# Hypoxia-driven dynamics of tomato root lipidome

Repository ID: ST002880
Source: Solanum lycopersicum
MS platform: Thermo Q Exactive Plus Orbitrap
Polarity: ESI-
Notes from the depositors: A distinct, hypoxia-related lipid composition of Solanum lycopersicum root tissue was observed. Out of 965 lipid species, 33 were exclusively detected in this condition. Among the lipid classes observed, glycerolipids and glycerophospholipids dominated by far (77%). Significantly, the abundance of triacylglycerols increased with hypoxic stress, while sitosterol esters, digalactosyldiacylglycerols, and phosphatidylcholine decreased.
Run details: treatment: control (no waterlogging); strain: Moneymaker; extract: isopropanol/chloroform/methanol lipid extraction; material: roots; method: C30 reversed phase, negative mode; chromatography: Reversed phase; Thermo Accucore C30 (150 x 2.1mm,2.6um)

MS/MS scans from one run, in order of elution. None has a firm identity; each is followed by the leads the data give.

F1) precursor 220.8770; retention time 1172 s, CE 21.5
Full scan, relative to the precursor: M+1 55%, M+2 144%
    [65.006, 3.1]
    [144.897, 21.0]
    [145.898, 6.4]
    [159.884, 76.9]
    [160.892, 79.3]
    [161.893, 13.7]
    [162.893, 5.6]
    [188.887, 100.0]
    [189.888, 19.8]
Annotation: Likely inorganic or metal-containing ion.

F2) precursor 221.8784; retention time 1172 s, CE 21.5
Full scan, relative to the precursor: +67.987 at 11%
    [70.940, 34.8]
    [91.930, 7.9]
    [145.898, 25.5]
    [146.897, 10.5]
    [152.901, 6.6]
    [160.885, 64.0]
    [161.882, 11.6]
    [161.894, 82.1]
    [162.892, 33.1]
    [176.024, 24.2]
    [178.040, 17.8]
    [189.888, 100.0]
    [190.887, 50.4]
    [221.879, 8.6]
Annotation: Likely inorganic or metal-containing ion.

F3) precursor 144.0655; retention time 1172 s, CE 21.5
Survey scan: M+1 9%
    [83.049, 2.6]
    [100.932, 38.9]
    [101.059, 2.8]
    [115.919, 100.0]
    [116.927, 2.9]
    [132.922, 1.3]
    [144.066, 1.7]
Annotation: Likely inorganic or metal-containing ion.

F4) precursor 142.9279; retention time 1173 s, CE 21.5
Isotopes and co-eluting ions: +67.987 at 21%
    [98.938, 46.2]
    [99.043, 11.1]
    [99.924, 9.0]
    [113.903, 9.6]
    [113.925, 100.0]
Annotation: Likely inorganic or metal-containing ion.

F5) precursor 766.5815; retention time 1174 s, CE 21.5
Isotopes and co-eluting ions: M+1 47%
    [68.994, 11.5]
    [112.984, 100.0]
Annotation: Best ion formula, uncertain: C42H81NNaO9-. Another ion of the same compound would help confirm this.

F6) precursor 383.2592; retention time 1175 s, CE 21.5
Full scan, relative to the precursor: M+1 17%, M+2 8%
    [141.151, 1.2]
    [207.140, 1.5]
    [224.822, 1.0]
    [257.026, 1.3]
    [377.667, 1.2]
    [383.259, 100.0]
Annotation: The ion is C25H35O3-. A better scan would help confirm this.

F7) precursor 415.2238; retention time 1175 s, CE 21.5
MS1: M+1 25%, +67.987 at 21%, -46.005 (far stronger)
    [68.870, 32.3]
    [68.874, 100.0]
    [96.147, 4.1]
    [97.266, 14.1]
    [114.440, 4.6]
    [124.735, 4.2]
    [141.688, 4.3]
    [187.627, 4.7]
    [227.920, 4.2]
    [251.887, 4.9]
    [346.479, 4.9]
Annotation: Best ion formula, uncertain: C23H31N2O5-. Another ion of the same compound would help confirm this. Much of the strong signal is not assigned to this ion.

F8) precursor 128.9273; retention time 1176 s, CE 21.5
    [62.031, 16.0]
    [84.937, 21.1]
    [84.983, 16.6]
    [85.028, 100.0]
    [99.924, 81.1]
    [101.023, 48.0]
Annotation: Likely inorganic or metal-containing ion. A better scan would help confirm this. The spectrum may be mixed.

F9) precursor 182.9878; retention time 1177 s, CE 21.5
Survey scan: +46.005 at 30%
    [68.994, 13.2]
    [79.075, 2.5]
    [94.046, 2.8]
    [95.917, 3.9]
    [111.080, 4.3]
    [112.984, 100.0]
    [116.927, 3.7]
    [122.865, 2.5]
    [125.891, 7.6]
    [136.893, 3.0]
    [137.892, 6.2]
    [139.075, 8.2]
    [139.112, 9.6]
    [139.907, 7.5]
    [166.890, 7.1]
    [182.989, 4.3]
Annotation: Likely inorganic or metal-containing ion.

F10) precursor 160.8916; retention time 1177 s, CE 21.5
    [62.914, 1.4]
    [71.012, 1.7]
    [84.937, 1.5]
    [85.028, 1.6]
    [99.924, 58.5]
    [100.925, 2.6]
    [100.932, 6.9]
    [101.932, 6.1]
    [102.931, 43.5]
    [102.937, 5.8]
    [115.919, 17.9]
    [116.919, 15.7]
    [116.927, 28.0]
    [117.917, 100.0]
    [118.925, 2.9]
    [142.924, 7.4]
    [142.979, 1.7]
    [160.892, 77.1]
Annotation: Likely inorganic or metal-containing ion. The spectrum may be mixed.

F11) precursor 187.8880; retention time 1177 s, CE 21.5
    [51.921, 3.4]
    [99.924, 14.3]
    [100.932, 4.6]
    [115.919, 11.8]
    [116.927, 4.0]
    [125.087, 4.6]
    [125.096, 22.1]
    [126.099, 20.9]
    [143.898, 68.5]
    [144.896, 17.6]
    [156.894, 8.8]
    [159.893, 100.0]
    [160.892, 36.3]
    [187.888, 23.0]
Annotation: Likely inorganic or metal-containing ion.

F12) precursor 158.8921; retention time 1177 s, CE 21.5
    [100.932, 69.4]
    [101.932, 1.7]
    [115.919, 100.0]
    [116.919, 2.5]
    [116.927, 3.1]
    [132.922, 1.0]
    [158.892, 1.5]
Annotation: Likely inorganic or metal-containing ion. The spectrum may be mixed.

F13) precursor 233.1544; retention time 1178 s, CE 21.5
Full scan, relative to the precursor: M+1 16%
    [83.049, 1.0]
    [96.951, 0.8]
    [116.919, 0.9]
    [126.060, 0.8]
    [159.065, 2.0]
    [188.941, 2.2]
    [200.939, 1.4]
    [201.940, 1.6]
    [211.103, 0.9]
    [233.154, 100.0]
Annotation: Likely inorganic or metal-containing ion. A better scan would help confirm this.

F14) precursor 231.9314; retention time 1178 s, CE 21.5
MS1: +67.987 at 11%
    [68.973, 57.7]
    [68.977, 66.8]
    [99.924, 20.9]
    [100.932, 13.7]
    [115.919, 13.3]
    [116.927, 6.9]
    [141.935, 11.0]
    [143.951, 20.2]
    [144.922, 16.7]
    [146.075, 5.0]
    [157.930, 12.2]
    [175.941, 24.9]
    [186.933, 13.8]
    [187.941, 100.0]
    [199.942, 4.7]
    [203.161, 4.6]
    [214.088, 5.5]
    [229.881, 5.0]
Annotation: Likely inorganic or metal-containing ion.

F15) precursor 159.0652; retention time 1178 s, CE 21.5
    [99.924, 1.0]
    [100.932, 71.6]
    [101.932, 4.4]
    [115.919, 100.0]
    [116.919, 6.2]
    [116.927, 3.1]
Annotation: Likely inorganic or metal-containing ion. The spectrum may be mixed.

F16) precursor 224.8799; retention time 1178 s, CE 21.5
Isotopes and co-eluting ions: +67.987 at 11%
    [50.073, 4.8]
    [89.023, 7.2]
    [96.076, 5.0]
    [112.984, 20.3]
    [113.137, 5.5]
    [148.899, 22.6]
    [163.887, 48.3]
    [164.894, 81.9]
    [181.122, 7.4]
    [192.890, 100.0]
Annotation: Likely inorganic or metal-containing ion.

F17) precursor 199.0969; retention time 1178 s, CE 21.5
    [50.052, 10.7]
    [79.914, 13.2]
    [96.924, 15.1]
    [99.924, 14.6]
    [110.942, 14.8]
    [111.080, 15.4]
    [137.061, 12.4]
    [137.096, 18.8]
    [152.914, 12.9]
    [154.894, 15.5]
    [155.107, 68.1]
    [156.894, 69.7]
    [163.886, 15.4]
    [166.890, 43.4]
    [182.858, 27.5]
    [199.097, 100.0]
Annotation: Mass differences fit CO2 to 155.107. The spectrum may be mixed.

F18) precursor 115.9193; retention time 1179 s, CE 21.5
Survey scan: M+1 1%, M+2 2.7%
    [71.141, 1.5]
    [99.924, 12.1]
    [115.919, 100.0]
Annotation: Likely inorganic or metal-containing ion. A better scan would help confirm this.

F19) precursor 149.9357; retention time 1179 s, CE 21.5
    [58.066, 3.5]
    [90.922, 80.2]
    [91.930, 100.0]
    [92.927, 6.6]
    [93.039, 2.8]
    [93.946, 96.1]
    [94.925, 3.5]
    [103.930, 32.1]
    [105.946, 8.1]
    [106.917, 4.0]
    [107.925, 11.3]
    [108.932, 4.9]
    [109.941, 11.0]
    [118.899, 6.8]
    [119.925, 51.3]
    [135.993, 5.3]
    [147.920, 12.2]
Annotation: Likely inorganic or metal-containing ion.

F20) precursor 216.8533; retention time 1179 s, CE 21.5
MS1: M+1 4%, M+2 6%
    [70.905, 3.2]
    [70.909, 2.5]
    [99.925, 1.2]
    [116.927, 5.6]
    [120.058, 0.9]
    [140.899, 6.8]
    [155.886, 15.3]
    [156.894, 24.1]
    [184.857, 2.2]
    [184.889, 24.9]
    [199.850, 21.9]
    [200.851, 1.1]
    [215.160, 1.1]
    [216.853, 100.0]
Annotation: Likely inorganic or metal-containing ion.

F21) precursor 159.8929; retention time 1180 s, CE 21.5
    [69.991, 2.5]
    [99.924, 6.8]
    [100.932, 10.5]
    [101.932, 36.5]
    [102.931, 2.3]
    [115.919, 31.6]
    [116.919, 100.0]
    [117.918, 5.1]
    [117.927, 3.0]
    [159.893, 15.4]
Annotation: Likely inorganic or metal-containing ion. The spectrum may be mixed.

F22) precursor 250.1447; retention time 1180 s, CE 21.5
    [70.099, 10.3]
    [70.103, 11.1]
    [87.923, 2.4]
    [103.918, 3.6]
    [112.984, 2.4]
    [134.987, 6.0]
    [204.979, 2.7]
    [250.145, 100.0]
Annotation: Likely inorganic or metal-containing ion. A better scan would help confirm this.

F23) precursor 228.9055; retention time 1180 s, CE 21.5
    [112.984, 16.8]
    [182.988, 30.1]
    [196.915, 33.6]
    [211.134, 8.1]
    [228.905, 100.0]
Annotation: Likely inorganic or metal-containing ion. The spectrum may be mixed.

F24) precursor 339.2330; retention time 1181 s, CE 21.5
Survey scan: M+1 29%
    [163.112, 3.8] "C11H15O- (*c1cc(C)cc(C(C)(C)C)c1O)"
    [248.825, 1.5]
    [339.233, 100.0] "C23H31O2- precursor"
Annotation: Likely 2,2`-Methylenebis(6-tert-butyl-p-cresol), Cc1cc(Cc2cc(C)cc(C(C)(C)C)c2O)c(O)c(C(C)(C)C)c1 (C23H32O2, [M-H]-). Likely class: Benzene and substituted derivatives.
Possible structures for C23H32O2 [M-H]- (probability): 2,2`-Methylenebis(6-tert-butyl-p-cresol), Cc1cc(Cc2cc(C)cc(C(C)(C)C)c2O)c(O)c(C(C)(C)C)c1, p=0.83 | something else, p=0.17

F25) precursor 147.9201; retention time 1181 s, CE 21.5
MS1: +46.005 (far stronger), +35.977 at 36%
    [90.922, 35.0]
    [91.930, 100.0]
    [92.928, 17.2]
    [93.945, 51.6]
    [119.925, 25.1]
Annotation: Likely inorganic or metal-containing ion.
